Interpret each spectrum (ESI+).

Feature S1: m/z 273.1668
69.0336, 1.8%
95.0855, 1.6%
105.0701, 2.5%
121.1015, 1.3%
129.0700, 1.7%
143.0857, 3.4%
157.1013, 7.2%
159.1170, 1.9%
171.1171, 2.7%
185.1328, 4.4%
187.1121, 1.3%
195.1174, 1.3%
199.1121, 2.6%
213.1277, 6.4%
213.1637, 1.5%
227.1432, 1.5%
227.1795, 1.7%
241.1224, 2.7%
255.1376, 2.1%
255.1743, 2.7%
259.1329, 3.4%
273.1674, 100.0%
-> Low-mass fragments fit 171.1171 C13H15+, 159.1170 C12H15+, 157.1013 C12H13+, 143.0857 C11H11+, 129.0700 C10H9+, 121.1015 C9H13+, 105.0701 C8H9+, 95.0855 C7H11+, 69.0336 C4H5O+. Retention 18.0 min.

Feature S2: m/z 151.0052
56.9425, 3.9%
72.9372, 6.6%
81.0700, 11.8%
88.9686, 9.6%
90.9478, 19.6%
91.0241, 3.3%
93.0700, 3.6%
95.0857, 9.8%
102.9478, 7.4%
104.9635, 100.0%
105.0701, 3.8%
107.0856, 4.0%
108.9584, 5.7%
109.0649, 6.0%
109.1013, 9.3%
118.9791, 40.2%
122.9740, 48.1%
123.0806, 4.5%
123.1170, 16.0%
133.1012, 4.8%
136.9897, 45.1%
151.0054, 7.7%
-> Likely inorganic or metal-containing ion. Retention 18.0 min.

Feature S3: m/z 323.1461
69.0700, 2.8% "C5H9+"
81.0701, 3.3% "C6H9+"
83.0856, 2.9% "C6H11+"
95.0856, 4.5% "C7H11+"
97.1013, 2.2% "C7H13+"
98.1047, 1.8%
107.0856, 1.9% "C8H11+"
109.1013, 3.1% "C8H13+"
119.0858, 1.8% "C9H11+"
121.1012, 2.8% "C9H13+"
123.1168, 2.0% "C9H15+"
133.1012, 1.8% "C10H13+"
135.1169, 2.2% "C10H15+"
181.1027, 1.9%
203.1436, 1.9% "C14H19O+"
231.1384, 6.4% "C15H19O2+ (H5NaO4 lost)"
263.1640, 1.9%
291.2130, 2.2%
294.2880, 4.9%
305.1560, 6.4%
306.2882, 1.8%
323.1464, 100.0% "precursor"
-> Ion C15H24NaO6+, likely [M+Na]+ of C15H24O6; structure open. A better scan would help confirm this. Retention 18.1 min.

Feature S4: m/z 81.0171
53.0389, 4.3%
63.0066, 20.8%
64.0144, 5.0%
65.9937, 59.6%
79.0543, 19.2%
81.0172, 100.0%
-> Mass differences fit H2O to 63.0066. Retention 18.1 min.

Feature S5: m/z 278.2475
57.0702, 55.0% "C4H9+"
67.0544, 37.8% "C5H7+"
81.0700, 58.5% "C6H9+"
83.0856, 20.1% "C6H11+"
93.0701, 32.4% "C7H9+"
95.0493, 36.7% "C6H7O+"
95.0857, 66.8% "C7H11+"
107.0857, 26.2% "C8H11+"
109.1014, 36.1% "C8H13+"
121.1013, 30.7% "C9H13+"
123.1169, 20.2% "C9H15+"
135.1170, 26.8% "C10H15+"
149.1328, 27.8% "C11H17+"
163.1483, 23.5% "C12H19+"
177.1640, 20.5% "C13H21+"
179.1433, 57.8% "C12H19O+ (C6H13N lost)"
180.1467, 100.0%
232.2144, 19.4%
243.2110, 39.9% "C18H27+ (H2O + NH3 lost)"
260.2093, 19.8%
261.2216, 59.9% "C18H29O+ (NH3 lost)"
278.2460, 21.8% "precursor"
-> Ion formula C18H32NO+; adduct and structure open. Retention 18.1 min.

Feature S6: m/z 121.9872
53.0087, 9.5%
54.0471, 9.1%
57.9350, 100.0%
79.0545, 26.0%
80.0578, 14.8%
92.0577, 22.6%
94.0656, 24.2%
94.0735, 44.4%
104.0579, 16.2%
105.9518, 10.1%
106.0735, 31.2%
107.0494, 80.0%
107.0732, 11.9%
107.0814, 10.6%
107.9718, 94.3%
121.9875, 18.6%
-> Likely inorganic or metal-containing ion. A better scan would help confirm this. Retention 18.1 min.

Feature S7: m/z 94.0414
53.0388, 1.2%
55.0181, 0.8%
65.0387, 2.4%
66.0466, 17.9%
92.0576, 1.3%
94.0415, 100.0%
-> Mass differences fit CO to 66.0466. Low-mass fragments fit 65.0387 C5H5+, 53.0388 C4H5+. Retention 18.1 min.

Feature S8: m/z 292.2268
57.0701, 3.7% "C4H9+"
67.0544, 3.3% "C5H7+"
69.0700, 3.5% "C5H9+"
81.0700, 4.2% "C6H9+"
93.0700, 2.8% "C7H9+"
95.0493, 2.5% "C6H7O+"
95.0857, 3.3% "C7H11+"
107.0856, 2.9% "C8H11+"
109.1014, 2.8% "C8H13+"
120.0558, 11.6%
134.0714, 9.7%
135.0805, 3.1% "C9H11O+"
145.1014, 2.4% "C11H13+"
149.0962, 5.4% "C10H13O+"
151.1119, 3.1% "C10H15O+"
163.1118, 4.4% "C11H15O+"
177.1276, 5.0% "C12H17O+"
179.1431, 4.3% "C12H19O+"
247.2058, 4.9% "C17H27O+ (CH3NO lost)"
257.1898, 3.2% "C18H25O+ (H2O + NH3 lost)"
275.2005, 15.5% "C18H27O2+ (NH3 lost)"
292.2271, 100.0% "precursor"
-> Ion formula probably C18H30NO2+. A better scan would help confirm this. Retention 18.1 min.
Possible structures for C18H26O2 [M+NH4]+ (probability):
- Nandrolone, CC12CCC3C4CCC(=O)C=C4CCC3C1CCC2O 13%
- none of these 87%

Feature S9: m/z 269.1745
81.0699, 5.4% "C6H9+"
93.0702, 3.6%
95.0856, 7.0% "C7H11+"
107.0856, 9.7% "C8H11+"
109.1013, 6.0% "C8H13+"
121.1013, 5.4% "C9H13+"
135.0806, 3.5%
135.1169, 60.5% "C10H15+"
145.1013, 15.3% "C11H13+"
147.1168, 3.8%
149.0962, 4.6% "C10H13O+"
163.1118, 22.0% "C11H15O+"
167.1070, 3.5%
173.0964, 7.0% "C12H13O+ (C3H12O3 lost)"
191.1068, 100.0% "C12H15O2+ (C3H10O2 lost)"
203.1797, 5.8%
209.1538, 9.2% "C13H21O2+ (C2H4O2 lost)"
219.1382, 8.8% "C14H19O2+ (CH6O2 lost)"
223.1484, 4.0%
251.1432, 5.0%
252.2040, 5.8%
269.1730, 5.7% "precursor"
-> Ion C15H25O4+, likely [M+H]+ of C15H24O4; structure open. Retention 18.2 min.

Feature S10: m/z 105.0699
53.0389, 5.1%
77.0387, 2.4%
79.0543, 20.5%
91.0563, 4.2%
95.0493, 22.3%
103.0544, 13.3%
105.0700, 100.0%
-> Ion formula C8H9+; adduct and structure open. Retention 18.2 min.

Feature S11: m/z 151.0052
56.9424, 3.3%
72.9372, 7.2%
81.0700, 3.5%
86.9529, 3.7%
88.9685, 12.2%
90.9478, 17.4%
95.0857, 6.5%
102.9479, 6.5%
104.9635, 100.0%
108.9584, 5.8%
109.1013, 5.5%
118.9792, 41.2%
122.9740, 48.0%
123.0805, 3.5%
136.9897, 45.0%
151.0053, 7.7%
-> Likely inorganic or metal-containing ion. Retention 18.2 min.

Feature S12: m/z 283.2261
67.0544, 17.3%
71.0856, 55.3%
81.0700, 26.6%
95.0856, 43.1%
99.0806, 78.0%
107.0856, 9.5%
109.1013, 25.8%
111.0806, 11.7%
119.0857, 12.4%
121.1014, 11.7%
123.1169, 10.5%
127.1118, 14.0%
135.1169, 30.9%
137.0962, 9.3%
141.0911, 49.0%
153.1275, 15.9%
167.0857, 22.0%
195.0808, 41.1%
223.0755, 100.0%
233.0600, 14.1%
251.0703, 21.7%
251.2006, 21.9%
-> Mass differences fit CH4O to 251.2006. Low-mass fragments fit 135.1169 C10H15+, 123.1169 C9H15+, 121.1014 C9H13+, 111.0806 C7H11O+, 109.1013 C8H13+, 107.0856 C8H11+, 99.0806 C6H11O+, 95.0856 C7H11+, 81.0700 C6H9+, 71.0856 C5H11+, 67.0544 C5H7+. Retention 18.3 min.

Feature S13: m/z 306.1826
57.0700, 13.9% "C4H9+"
81.0700, 17.3% "C6H9+"
85.0650, 14.2% "C5H9O+"
95.0855, 26.2% "C7H11+"
97.1012, 14.3% "C7H13+"
107.0855, 24.1% "C8H11+"
109.1014, 20.9% "C8H13+"
119.0856, 13.1% "C9H11+"
121.1012, 17.1% "C9H13+"
127.1117, 12.6% "C8H15O+"
153.0901, 13.0%
158.0118, 13.4%
174.0058, 13.6%
188.0219, 21.6%
209.9074, 16.4%
221.9444, 15.3%
231.9340, 12.8%
246.1845, 25.9%
260.1999, 15.0%
288.1950, 36.3%
289.1803, 29.6%
306.1789, 100.0%
-> Ion formula probably C16H29KNO2+. This ion alone may not settle the call. Retention 18.3 min.

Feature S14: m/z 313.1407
57.0701, 18.9% "C4H9+"
67.0543, 8.4% "C5H7+"
69.0700, 14.8% "C5H9+"
81.0700, 14.2% "C6H9+"
83.0857, 19.7% "C6H11+"
95.0856, 18.7% "C7H11+"
97.1013, 17.8% "C7H13+"
107.0856, 9.5% "C8H11+"
109.1012, 14.5% "C8H13+"
113.0962, 16.1% "C7H13O+"
121.1013, 13.3% "C9H13+"
123.1169, 11.8% "C9H15+"
127.1117, 13.8% "C8H15O+"
133.1013, 8.9% "C10H13+"
135.1169, 9.6% "C10H15+"
147.1169, 10.5% "C11H15+"
178.9458, 44.2%
267.1750, 13.4%
278.2203, 11.3%
295.1719, 40.2%
296.2303, 8.6%
313.1407, 100.0% "precursor"
-> Ion formula probably C17H22NaO4+. This ion alone may not settle the call. Retention 18.3 min.

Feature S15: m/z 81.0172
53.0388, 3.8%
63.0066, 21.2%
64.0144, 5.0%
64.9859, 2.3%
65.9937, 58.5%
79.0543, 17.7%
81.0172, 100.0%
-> Mass differences fit H2O to 63.0066. Retention 18.3 min.

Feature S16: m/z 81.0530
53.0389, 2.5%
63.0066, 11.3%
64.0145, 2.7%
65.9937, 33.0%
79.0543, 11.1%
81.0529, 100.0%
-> Ion formula probably C5H6N+. The selected precursor is its M+1 isotope peak. Retention 18.3 min.

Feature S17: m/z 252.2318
67.0544, 29.4% "C5H7+"
69.0700, 40.9% "C5H9+"
71.0856, 20.1% "C5H11+"
81.0700, 68.3% "C6H9+"
83.0856, 37.9% "C6H11+"
95.0856, 76.9% "C7H11+"
97.1013, 28.9% "C7H13+"
99.0805, 21.2% "C6H11O+"
100.0758, 19.8% "C5H10NO+"
109.1013, 48.2% "C8H13+"
114.0915, 19.0% "C6H12NO+"
121.1013, 29.9% "C9H13+"
123.1169, 33.4% "C9H15+"
133.1013, 30.1% "C10H13+"
135.1169, 29.7% "C10H15+"
137.1326, 33.0% "C10H17+"
147.1170, 26.6%
151.1483, 28.0% "C11H19+"
161.1326, 21.2%
217.1952, 100.0% "C16H25+ (H2O + NH3 lost)"
235.2056, 72.6% "C16H27O+ (NH3 lost)"
252.2321, 69.7% "precursor"
-> Ion C16H30NO+, likely [M+H]+ of C16H29NO; structure open. Retention 18.3 min.

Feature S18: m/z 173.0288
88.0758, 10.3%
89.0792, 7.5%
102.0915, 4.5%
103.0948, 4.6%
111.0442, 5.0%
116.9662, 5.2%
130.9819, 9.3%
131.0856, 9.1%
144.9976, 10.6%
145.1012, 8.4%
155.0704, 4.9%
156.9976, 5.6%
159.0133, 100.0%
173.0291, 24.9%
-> Mass differences fit C2H4 to 144.9976. Low-mass fragments fit 111.0442 C6H7O2+. Retention 18.3 min.

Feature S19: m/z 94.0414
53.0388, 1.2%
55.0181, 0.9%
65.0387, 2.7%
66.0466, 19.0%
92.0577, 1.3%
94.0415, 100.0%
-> Mass differences fit CO to 66.0466. Low-mass fragments fit 65.0387 C5H5+, 53.0388 C4H5+. Retention 18.3 min.

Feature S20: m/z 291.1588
81.0700, 26.0% "C6H9+"
95.0856, 20.8% "C7H11+"
105.0337, 16.3% "C7H5O+"
107.0858, 14.7% "C8H11+"
109.1013, 19.0% "C8H13+"
121.1014, 15.0% "C9H13+"
123.0805, 17.1% "C8H11O+"
133.1014, 16.7% "C10H13+"
135.0807, 17.3% "C9H11O+"
137.0964, 14.0% "C9H13O+"
147.1173, 14.6% "C11H15+"
175.1121, 15.6% "C12H15O+"
178.9460, 29.8%
191.1431, 48.3% "C13H19O+"
193.1225, 33.5% "C12H17O2+ (C5H6O2 lost)"
203.1066, 14.1% "C13H15O2+ (C4H8O2 lost)"
231.1019, 18.5% "C14H15O3+ (C3H8O lost)"
231.1382, 22.1% "C15H19O2+ (C2H4O2 lost)"
231.1747, 16.7%
245.1896, 18.7%
273.1845, 39.4%
291.1574, 100.0% "precursor"
-> Ion formula C17H23O4+; adduct and structure open. A better scan would help confirm this. Retention 18.4 min.

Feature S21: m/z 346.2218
55.0545, 23.6% "C4H7+"
57.0700, 24.8% "C4H9+"
67.0542, 20.9% "C5H7+"
69.0700, 34.6% "C5H9+"
79.0544, 21.9% "C6H7+"
81.0700, 47.7% "C6H9+"
83.0856, 39.5% "C6H11+"
85.0284, 26.8% "C4H5O2+"
95.0857, 52.5% "C7H11+"
97.1012, 26.5% "C7H13+"
105.0700, 24.4% "C8H9+"
107.0855, 27.4% "C8H11+"
109.1010, 25.2% "C8H13+"
111.0805, 28.9% "C7H11O+"
123.0808, 26.1% "C8H11O+"
125.0965, 42.5% "C8H13O+"
177.0912, 23.4% "C11H13O2+"
189.0090, 21.4%
286.6948, 21.4%
308.2197, 100.0%
-> Ion formula probably C17H32NO6+. Retention 18.4 min.

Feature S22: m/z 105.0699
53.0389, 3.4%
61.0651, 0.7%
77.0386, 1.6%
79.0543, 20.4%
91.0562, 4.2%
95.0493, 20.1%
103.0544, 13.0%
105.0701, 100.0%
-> Ion formula C8H9+; adduct and structure open. Retention 18.4 min.

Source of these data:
Instrument: Q Exactive HF
Extract: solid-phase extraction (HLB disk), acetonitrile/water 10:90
Material: river surface water
Method: LC-HRMS Q Exactive HF, positive mode
Setting: river, Luxembourg monitoring
Dataset: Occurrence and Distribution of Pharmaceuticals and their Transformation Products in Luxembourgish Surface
